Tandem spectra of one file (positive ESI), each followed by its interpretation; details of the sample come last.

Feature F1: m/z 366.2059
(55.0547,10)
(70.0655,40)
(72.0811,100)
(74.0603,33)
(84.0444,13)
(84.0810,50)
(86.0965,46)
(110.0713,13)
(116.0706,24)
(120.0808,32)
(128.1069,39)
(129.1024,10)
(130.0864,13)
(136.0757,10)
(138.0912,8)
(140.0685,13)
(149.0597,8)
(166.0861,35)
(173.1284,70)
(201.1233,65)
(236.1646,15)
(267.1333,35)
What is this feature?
Tentative formulas, best first: C15H32N3O5S+ (91% of fragment height). Fragments with one fitting formula: 130.0864 C6H12NO2+, 129.1024 C6H13N2O+, 120.0808 C8H10N+, 116.0706 C5H10NO2+, 86.0965 C5H12N+, 84.0810 C5H10N+, 84.0444 C4H6NO+, 74.0603 C3H8NO+, 72.0811 C4H10N+, 70.0655 C4H8N+, 55.0547 C4H7+. Often a marker: 120.0808 (phenylalanine immonium), 86.0965 (leucine or isoleucine immonium), 84.0810 (lysine or pipecolate immonium); isomers are possible. tR 2.1 min.

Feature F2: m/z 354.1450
(70.0654,20) (C4H8N+)
(82.0653,29) (C5H8N+)
(84.0809,54) (C5H10N+)
(86.0964,14) (C5H12N+)
(130.0651,55) (C9H8N+)
(130.0860,15) (C6H12NO2+)
(150.0550,100) (C8H8NO2+)
(152.0706,83) (C8H10NO2+)
(159.0919,18) (C10H11N2+)
(163.0865,37) (C9H11N2O+)
(181.0969,16) (C9H13N2O2+)
(207.0761,21) (C10H11N2O3+)
(225.0869,59) (C10H13N2O4+)
(249.1021,21) (C16H13N2O+)
(267.1125,18) (C16H15N2O2+)
(275.1176,41) (C18H15N2O+)
(281.1278,69) (C17H17N2O2+)
(292.1441,29) (C18H18N3O+)
(293.1255,30)
(309.2168,17)
(310.1541,37) (C18H20N3O2+)
(354.1451,42) (C19H20N3O4+ (precursor))
What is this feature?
Tentatively Cc1ncc(CO)c(C2NC(C(=O)O)Cc3c2[nH]c2ccccc32)c1O (C19H19N3O4, [M+H]+). tR 2.1 min.
Structure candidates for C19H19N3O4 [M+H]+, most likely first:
  Cc1ncc(CO)c(C2NC(C(=O)O)Cc3c2[nH]c2ccccc32)c1O, p=53%
  something else, p=47%

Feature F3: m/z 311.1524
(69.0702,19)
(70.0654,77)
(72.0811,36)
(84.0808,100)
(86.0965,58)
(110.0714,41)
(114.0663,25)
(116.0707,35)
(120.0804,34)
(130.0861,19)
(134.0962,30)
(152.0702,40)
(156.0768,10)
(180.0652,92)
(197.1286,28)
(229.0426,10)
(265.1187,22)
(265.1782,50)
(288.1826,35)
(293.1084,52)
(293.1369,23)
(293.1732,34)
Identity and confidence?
Fragments with one fitting formula: 134.0962 C9H12N+, 120.0804 C8H10N+, 116.0707 C5H10NO2+, 86.0965 C5H12N+, 84.0808 C5H10N+, 72.0811 C4H10N+, 70.0654 C4H8N+, 69.0702 C5H9+. Often a marker: 120.0804 (phenylalanine immonium), 86.0965 (leucine or isoleucine immonium), 84.0808 (lysine or pipecolate immonium); isomers are possible. tR 2.2 min.

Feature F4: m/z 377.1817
(70.0655,20) (C4H8N+)
(72.0811,11) (C4H10N+)
(84.0809,20) (C5H10N+)
(86.0965,23) (C5H12N+)
(110.0713,6) (C5H8N3+)
(116.0705,16) (C5H10NO2+)
(120.0806,7) (C8H10N+)
(130.0864,5) (C6H12NO2+)
(133.0646,7) (C9H9O+)
(156.0771,5) (C6H10N3O2+)
(234.1237,100) (C12H16N3O2+)
(235.1272,13)
(253.0865,5) (C16H13O3+)
(262.1183,16) (C13H16N3O3+)
(295.0957,6)
(312.1230,6)
(313.1059,10) (C16H15N3O4+•)
(314.1090,5)
(330.1337,10)
(331.1359,4)
(341.1025,4)
(360.1659,11)
Identity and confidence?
Tentatively Asn-Phe-Pro, NC(=O)CC(N)C(=O)NC(Cc1ccccc1)C(=O)N1CCCC1C(=O)O or a related isomer (C18H24N4O5, [M+H]+). tR 2.2 min.
Structure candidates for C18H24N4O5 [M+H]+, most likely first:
  Asn-Phe-Pro, NC(=O)CC(N)C(=O)NC(Cc1ccccc1)C(=O)N1CCCC1C(=O)O, p=41%
  Phe-Asn-Pro, NC(=O)CC(NC(=O)C(N)Cc1ccccc1)C(=O)N1CCCC1C(=O)O, p=11%
  NCC(=O)NCC(=O)NC(Cc1ccccc1)C(=O)N1CCCC1C(=O)O, p=7%
  something else, p=41%

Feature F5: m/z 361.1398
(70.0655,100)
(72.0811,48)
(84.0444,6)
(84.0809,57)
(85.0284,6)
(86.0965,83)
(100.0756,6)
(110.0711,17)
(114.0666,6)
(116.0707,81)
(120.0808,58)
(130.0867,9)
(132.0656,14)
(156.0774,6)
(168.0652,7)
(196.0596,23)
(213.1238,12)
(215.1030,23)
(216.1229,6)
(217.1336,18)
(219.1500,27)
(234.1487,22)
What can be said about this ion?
Tentative formulas, best first: C18H21N2O6+ (96% of fragment height). Fragments with one fitting formula: 132.0656 C5H10NO3+, 130.0867 C6H12NO2+, 120.0808 C8H10N+, 116.0707 C5H10NO2+, 110.0711 C5H8N3+, 86.0965 C5H12N+, 85.0284 C4H5O2+, 84.0809 C5H10N+, 84.0444 C4H6NO+, 72.0811 C4H10N+, 70.0655 C4H8N+. Often a marker: 120.0808 (phenylalanine immonium), 110.0711 (histidine immonium), 86.0965 (leucine or isoleucine immonium); isomers are possible. tR 2.2 min.

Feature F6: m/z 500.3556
(56.0500,5) (C3H6N+)
(70.0654,81) (C4H8N+)
(72.0811,43) (C4H10N+)
(82.0652,5) (C5H8N+)
(84.0445,14) (C4H6NO+)
(84.0809,44) (C5H10N+)
(86.0965,100) (C5H12N+)
(88.0394,5) (C3H6NO2+)
(110.0714,29) (C5H8N3+)
(114.0662,6) (C4H8N3O+)
(116.0705,45) (C5H10NO2+)
(120.0806,16) (C8H10N+)
(129.1017,7) (C6H13N2O+)
(130.0861,7) (C6H12NO2+)
(136.0754,15) (C8H10NO+)
(156.0772,35) (C6H10N3O2+)
(213.1241,7) (C10H17N2O3+)
(229.1543,7) (C11H21N2O3+)
(253.1659,30) (C12H21N4O2+)
(370.2430,5) (C17H32N5O4+)
(387.2701,8) (C17H35N6O4+)
(500.3556,74) (C23H46N7O5+ (precursor))
What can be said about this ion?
Ion C23H46N7O5+, likely [M+H]+ of C23H45N7O5; structure open. tR 2.2 min.

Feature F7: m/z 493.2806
(70.0654,7) (C4H8N+)
(84.0809,13) (C5H10N+)
(86.0964,6) (C5H12N+)
(98.0964,20) (C6H12N+)
(100.0756,10) (C5H10NO+)
(112.1120,14) (C7H14N+)
(119.0492,13) (C8H7O+)
(120.0571,9) (C8H8O+•)
(129.1385,11) (C7H17N2+)
(155.1178,37) (C8H15N2O+)
(198.1599,5) (C10H20N3O+)
(212.1757,8) (C11H22N3O+)
(214.1913,8) (C11H24N3O+)
(229.2021,14) (C11H25N4O+)
(251.0699,22) (C16H11O3+)
(265.0855,43) (C17H13O3+)
(266.0889,8)
(322.1435,6) (C20H20NO3+)
(450.2389,5) (C26H32N3O4+)
(464.2540,12) (C27H34N3O4+)
(476.2545,6) (C28H34N3O4+)
(493.2809,100) (C28H37N4O4+ (precursor))
Annotation?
Tentatively O=C1C2c3cc(ccc3OC2c2ccc(O)cc2)C2CC(O)=NCCCN1CCCCNCCCN2 or a related isomer (C28H36N4O4, [M+H]+). tR 2.2 min.
Structure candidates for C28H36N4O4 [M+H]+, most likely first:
  O=C1C2c3cc(ccc3OC2c2ccc(O)cc2)C2CC(O)=NCCCN1CCCCNCCCN2, p=35%
  O=C1CC2NCCCNCCCCN(CCCN1)C(=O)C=Cc1ccc(O)c(c1)Oc1ccc2cc1, p=12%
  O=C1CC2NCCCNCCCCN(CCCN1)C(=O)C1c3c(cccc32)OC1c1ccc(O)cc1, p=11%
  O=C1CC2NCCCCNCCCN(CCCN1)C(=O)C1c3cc2ccc3OC1c1ccc(O)cc1, p=6%
  something else, p=36%

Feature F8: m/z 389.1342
(70.0654,45) (C4H8N+)
(72.0812,28) (C4H10N+)
(84.0808,55) (C5H10N+)
(86.0965,100) (C5H12N+)
(87.0999,9)
(89.0597,9) (C4H9O2+)
(110.0712,9)
(116.0706,46) (C5H10NO2+)
(120.0810,18) (C8H10N+)
(126.0913,16) (C7H12NO+)
(129.1022,10) (C6H13N2O+)
(130.0864,14) (C6H12NO2+)
(136.0755,12) (C8H10NO+)
(164.0341,34) (C8H6NO3+)
(164.0705,43) (C9H10NO2+)
(166.0863,9) (C9H12NO2+)
(173.1284,44)
(182.0811,45) (C9H12NO3+)
(189.1232,23)
(201.1237,20)
(224.0554,74) (C10H10NO5+)
(295.0978,20) (C18H15O4+)
What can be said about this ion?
Ion C19H21N2O7+, likely [M+H]+ of C19H20N2O7; structure open. Class: Carboxylic acids and derivatives. A better scan would help confirm this. tR 2.2 min.

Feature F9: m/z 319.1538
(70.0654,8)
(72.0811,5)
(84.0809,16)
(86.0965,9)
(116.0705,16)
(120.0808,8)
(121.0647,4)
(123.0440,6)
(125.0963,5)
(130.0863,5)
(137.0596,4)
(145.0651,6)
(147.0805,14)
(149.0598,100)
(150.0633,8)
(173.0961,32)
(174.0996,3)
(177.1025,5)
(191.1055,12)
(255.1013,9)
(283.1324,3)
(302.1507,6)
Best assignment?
Neutral losses: C6H10O4 to 173.0961. Fragments with one fitting formula: 120.0808 C8H10N+, 116.0705 C5H10NO2+, 86.0965 C5H12N+, 84.0809 C5H10N+, 70.0654 C4H8N+. Often a marker: 84.0809 (lysine or pipecolate immonium); isomers are possible. tR 2.2 min.

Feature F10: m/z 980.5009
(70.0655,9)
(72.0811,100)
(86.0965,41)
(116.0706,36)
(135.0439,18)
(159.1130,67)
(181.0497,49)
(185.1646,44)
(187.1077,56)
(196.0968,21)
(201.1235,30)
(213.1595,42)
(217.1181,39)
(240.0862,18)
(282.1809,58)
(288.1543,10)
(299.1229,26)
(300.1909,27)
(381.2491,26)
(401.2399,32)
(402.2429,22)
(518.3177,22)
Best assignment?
Fragments with one fitting formula: 116.0706 C5H10NO2+, 86.0965 C5H12N+, 72.0811 C4H10N+, 70.0655 C4H8N+. Often a marker: 86.0965 (leucine or isoleucine immonium); isomers are possible. tR 2.2 min.

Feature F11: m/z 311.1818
(70.0655,1)
(72.0811,1)
(84.0809,1)
(86.0964,1)
(110.0714,1)
(114.0661,1)
(130.0654,1)
(263.1615,9) (C14H24NaO3+)
(264.1647,1)
(265.1783,1) (C14H26NaO3+)
(293.1717,16) (C15H26NaO4+)
(294.1749,3)
(311.1819,100) (C15H28NaO5+ (precursor))
Identity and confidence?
Tentative composition C15H28NaO5+. tR 2.2 min.

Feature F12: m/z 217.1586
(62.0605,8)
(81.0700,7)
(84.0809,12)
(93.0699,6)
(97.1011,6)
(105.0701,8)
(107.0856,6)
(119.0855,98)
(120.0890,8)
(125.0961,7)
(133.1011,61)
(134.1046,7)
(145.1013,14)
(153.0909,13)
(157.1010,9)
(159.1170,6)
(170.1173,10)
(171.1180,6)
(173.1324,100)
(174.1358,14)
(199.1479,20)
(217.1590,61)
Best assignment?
Neutral losses: H2O to 199.1479. Fragments with one fitting formula: 173.1324 C13H17+, 159.1170 C12H15+, 157.1010 C12H13+, 145.1013 C11H13+, 119.0855 C9H11+, 107.0856 C8H11+, 105.0701 C8H9+, 97.1011 C7H13+, 93.0699 C7H9+, 81.0700 C6H9+. tR 2.2 min.

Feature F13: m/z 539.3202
(70.0655,18) (C4H8N+)
(72.0811,11) (C4H10N+)
(84.0809,13) (C5H10N+)
(86.0965,15) (C5H12N+)
(110.0713,5) (C5H8N3+)
(112.1120,17) (C7H14N+)
(116.0707,14) (C5H10NO2+)
(120.0809,7) (C8H10N+)
(129.1385,21) (C7H17N2+)
(147.0440,21) (C9H7O2+)
(191.0703,25) (C11H11O3+)
(204.1018,5) (C12H14NO2+)
(247.1432,6) (C14H19N2O2+)
(248.1275,16) (C14H18NO3+)
(251.1251,69) (C12H17N3O3+•)
(252.1281,7)
(263.1620,5)
(293.1706,7)
(311.1821,100) (C15H25N3O4+•)
(312.1851,17)
(319.2030,9) (C18H27N2O3+)
(539.3239,36) (C30H43N4O5+ (precursor))
Annotation?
Tentative composition C30H43N4O5+. A better scan would help confirm this. tR 2.2 min.

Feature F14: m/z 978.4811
(70.0654,24) (C4H8N+)
(72.0810,100) (C4H10N+)
(86.0965,47) (C5H12N+)
(116.0706,79) (C5H10NO2+)
(135.0436,25) (C8H7O2+)
(173.1282,25) (C8H17N2O2+)
(181.0492,44) (C9H9O4+)
(196.0967,31) (C10H14NO3+)
(201.1239,61) (C9H17N2O3+)
(201.1393,9) (C13H17N2+)
(217.1183,84)
(240.0869,24)
(281.1133,8)
(282.1813,40) (C14H24N3O3+)
(288.1531,9)
(299.1217,13) (C9H15N8O4+)
(300.1910,10) (C14H26N3O4+)
(317.1349,21)
(383.2273,11)
(401.2397,76)
(516.3010,9)
(883.6320,8)
What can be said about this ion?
Ion C44H68N9O16+, likely [2M+NH4]+ of C22H32N4O8; structure open. Another ion of the same compound would help confirm this. tR 2.2 min.

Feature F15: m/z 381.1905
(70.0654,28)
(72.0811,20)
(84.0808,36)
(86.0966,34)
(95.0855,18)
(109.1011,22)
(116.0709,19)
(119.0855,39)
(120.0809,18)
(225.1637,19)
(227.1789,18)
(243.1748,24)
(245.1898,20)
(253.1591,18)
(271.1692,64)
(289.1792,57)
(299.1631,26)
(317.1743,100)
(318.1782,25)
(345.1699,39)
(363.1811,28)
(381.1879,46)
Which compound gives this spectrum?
Neutral losses: H2O to 363.1811, 2 H2O to 345.1699, CH2O2 + H2O to 317.1743. Fragments with one fitting formula: 120.0809 C8H10N+, 119.0855 C9H11+, 116.0709 C5H10NO2+, 109.1011 C8H13+, 95.0855 C7H11+, 86.0966 C5H12N+, 84.0808 C5H10N+, 72.0811 C4H10N+, 70.0654 C4H8N+. Often a marker: 120.0809 (phenylalanine immonium), 86.0966 (leucine or isoleucine immonium), 84.0808 (lysine or pipecolate immonium); isomers are possible. tR 2.2 min.

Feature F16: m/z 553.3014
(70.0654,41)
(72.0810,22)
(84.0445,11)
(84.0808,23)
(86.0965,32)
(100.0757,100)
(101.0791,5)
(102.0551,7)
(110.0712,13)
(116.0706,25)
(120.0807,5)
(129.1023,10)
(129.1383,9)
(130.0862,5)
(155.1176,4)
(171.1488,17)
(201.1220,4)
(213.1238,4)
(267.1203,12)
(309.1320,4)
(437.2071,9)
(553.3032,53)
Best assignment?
Fragments with one fitting formula: 129.1383 C7H17N2+, 120.0807 C8H10N+, 116.0706 C5H10NO2+, 102.0551 C4H8NO2+, 86.0965 C5H12N+, 84.0808 C5H10N+, 84.0445 C4H6NO+, 72.0810 C4H10N+, 70.0654 C4H8N+. Often a marker: 86.0965 (leucine or isoleucine immonium), 84.0808 (lysine or pipecolate immonium), 70.0654 (proline immonium); isomers are possible. tR 2.3 min.

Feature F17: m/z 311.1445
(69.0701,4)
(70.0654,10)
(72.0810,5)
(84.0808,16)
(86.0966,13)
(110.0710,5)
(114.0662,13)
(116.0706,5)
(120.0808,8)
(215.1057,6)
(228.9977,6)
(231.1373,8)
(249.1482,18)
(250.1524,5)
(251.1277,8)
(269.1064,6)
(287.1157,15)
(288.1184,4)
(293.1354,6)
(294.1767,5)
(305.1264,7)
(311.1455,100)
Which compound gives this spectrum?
Neutral losses: H2O to 293.1354. Fragments with one fitting formula: 116.0706 C5H10NO2+, 110.0710 C5H8N3+, 86.0966 C5H12N+, 84.0808 C5H10N+, 72.0810 C4H10N+, 70.0654 C4H8N+, 69.0701 C5H9+. Often a marker: 110.0710 (histidine immonium), 86.0966 (leucine or isoleucine immonium), 84.0808 (lysine or pipecolate immonium); isomers are possible. tR 2.3 min.

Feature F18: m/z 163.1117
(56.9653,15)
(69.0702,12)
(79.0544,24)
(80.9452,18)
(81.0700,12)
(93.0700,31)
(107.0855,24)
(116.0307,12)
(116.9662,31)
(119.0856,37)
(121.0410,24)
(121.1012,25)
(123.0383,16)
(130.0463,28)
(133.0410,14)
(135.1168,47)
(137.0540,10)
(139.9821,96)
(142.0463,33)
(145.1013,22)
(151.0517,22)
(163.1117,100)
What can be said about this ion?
Tentative composition C11H15O+. tR 2.3 min.

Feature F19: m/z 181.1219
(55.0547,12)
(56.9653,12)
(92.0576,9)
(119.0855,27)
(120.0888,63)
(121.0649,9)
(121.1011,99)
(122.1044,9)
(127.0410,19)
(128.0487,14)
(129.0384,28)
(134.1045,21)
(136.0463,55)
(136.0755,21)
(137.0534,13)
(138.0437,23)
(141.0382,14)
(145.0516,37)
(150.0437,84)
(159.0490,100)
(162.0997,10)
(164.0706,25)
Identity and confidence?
Ion formula C11H17O2+; adduct and structure open. Some main peaks are unassigned, so the spectrum may be mixed. tR 2.3 min.

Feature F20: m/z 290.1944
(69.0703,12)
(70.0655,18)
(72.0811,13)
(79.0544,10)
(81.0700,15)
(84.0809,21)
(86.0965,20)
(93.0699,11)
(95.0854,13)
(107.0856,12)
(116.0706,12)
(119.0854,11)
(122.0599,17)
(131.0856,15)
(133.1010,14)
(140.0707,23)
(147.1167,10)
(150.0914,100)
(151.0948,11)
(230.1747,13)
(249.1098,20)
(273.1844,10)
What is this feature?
Tentative formulas, best first: C14H28NO5+ (91% of fragment height). Fragments with one fitting formula: 147.1167 C11H15+, 131.0856 C10H11+, 119.0854 C9H11+, 116.0706 C5H10NO2+, 107.0856 C8H11+, 95.0854 C7H11+, 93.0699 C7H9+, 86.0965 C5H12N+, 84.0809 C5H10N+, 81.0700 C6H9+, 79.0544 C6H7+, 72.0811 C4H10N+, 70.0655 C4H8N+, 69.0703 C5H9+. Often a marker: 86.0965 (leucine or isoleucine immonium), 84.0809 (lysine or pipecolate immonium), 70.0655 (proline immonium); isomers are possible. tR 2.3 min.

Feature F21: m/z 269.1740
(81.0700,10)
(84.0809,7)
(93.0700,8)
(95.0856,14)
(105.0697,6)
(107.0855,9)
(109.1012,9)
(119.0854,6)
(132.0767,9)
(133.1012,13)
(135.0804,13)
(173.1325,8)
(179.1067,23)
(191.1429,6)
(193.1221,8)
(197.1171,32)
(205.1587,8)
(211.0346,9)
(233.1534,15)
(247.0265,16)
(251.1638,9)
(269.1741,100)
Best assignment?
Neutral losses: H2O to 251.1638, 2 H2O to 233.1534, CH2O2 + H2O to 205.1587. Fragments with one fitting formula: 119.0854 C9H11+, 109.1012 C8H13+, 107.0855 C8H11+, 105.0697 C8H9+, 95.0856 C7H11+, 93.0700 C7H9+, 84.0809 C5H10N+, 81.0700 C6H9+. Often a marker: 84.0809 (lysine or pipecolate immonium); isomers are possible. tR 2.3 min.

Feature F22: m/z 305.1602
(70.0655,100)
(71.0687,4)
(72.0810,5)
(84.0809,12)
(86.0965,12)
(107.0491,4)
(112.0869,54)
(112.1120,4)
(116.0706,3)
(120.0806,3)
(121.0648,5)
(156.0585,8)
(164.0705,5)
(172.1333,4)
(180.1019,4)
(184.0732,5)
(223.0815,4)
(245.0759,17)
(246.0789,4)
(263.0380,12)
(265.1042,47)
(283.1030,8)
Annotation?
Fragments with one fitting formula: 86.0965 C5H12N+, 84.0809 C5H10N+, 70.0655 C4H8N+. Often a marker: 70.0655 (proline immonium); isomers are possible. tR 2.3 min.

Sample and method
Species: Mus musculus
Acquired on: Q Exactive
Study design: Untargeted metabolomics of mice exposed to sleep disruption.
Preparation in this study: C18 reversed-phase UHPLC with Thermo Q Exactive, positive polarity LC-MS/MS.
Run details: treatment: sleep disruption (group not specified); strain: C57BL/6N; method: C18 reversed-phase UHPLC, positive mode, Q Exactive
Data set: ONR MouseStudy
MassIVE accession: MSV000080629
